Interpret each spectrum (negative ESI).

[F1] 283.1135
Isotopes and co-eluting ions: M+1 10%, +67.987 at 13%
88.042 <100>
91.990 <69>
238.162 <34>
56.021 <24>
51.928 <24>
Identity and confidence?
Best ion formula, uncertain: C8H16N6NaO4-. Another ion of the same compound would help confirm this. Retention time: 682 s. Energy setting: 53.

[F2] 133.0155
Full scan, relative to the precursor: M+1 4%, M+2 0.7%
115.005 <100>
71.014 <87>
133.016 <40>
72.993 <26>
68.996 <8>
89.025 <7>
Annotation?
Best ion formula, uncertain: C5HN4O-. This scan alone may not settle the call. Retention time: 685 s. Energy setting: 53.

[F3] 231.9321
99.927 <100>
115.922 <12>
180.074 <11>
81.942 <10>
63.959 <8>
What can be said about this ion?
Reads as inorganic or metal-containing ion. Retention time: 688 s. Energy setting: 53.

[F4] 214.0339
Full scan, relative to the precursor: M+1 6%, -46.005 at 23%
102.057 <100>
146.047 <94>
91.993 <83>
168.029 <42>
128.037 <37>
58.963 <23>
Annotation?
Neutral losses: CH2O2 to 168.029. By mass alone: 146.047 C6H4N5-. Retention time: 691 s. Energy setting: 53.

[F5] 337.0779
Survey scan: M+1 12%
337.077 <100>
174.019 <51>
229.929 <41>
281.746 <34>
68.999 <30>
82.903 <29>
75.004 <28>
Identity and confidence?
Best ion formula, uncertain: C12H17O11-. Retention time: 692 s. Energy setting: 53.

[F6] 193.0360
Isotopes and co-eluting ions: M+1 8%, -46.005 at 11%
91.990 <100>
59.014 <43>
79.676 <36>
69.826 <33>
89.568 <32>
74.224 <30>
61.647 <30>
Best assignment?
Best ion formula, uncertain: C6H9O7-. This scan alone may not settle the call. Much of the strong signal is not assigned to this ion. Retention time: 692 s. Energy setting: 53.

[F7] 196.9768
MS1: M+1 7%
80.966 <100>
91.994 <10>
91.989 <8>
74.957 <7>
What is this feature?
Reads as inorganic or metal-containing ion. Retention time: 692 s. Energy setting: 53.

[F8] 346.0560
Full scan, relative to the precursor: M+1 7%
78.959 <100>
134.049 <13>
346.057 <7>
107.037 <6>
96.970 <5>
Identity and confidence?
Fragment formulas: 96.970 H2O4P-, 78.959 O3P-. [M-H]- of C10H14N5O7P, probably adenosine 5'-monophosphate, Nc1ncnc2c1ncn2C1OC(COP(=O)(O)O)C(O)C1O. Class: Purine nucleotides. Retention time: 695 s. Energy setting: 53.
Candidates for C10H14N5O7P [M-H]-, with the chance of each: adenosine 5'-monophosphate, Nc1ncnc2c1ncn2C1OC(COP(=O)(O)O)C(O)C1O 0.84; something else 0.16

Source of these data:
MS platform: Thermo Q Exactive Orbitrap
Study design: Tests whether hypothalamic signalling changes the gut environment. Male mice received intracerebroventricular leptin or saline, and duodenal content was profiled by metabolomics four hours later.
Run type: pooled QC
This injection: sample source: Quality Control; chromatography: HILIC; Merck SeQuant ZIC-HILIC (150 x 2.1 mm, 5 µm); treatment group: Quality Control; material: Duodenum
Title: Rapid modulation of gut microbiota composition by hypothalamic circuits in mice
